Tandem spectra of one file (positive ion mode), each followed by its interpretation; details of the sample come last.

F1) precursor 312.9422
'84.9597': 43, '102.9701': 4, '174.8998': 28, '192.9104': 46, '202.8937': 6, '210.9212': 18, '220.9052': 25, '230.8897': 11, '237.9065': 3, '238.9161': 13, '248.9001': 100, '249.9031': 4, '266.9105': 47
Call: Likely inorganic or metal-containing ion. Eluted at 12.0 min.

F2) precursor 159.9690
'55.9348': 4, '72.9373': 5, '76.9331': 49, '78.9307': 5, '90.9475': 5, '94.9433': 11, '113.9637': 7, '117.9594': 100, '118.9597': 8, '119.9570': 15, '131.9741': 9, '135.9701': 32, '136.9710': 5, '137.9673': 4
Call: Likely inorganic or metal-containing ion. Eluted at 12.0 min.

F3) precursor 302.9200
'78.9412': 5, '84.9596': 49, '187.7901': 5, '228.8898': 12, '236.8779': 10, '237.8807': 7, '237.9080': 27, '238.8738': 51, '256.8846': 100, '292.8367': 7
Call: Likely inorganic or metal-containing ion. Eluted at 12.0 min.

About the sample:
Species: Rattus
Mass spectrometer: Q Exactive
Study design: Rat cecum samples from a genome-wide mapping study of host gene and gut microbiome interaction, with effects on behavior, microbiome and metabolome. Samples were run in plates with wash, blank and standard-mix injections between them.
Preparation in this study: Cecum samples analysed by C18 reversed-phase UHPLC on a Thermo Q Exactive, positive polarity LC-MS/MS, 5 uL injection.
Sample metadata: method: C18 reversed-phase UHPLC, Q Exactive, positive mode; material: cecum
Dataset: SEED - Rat Cecum
Repository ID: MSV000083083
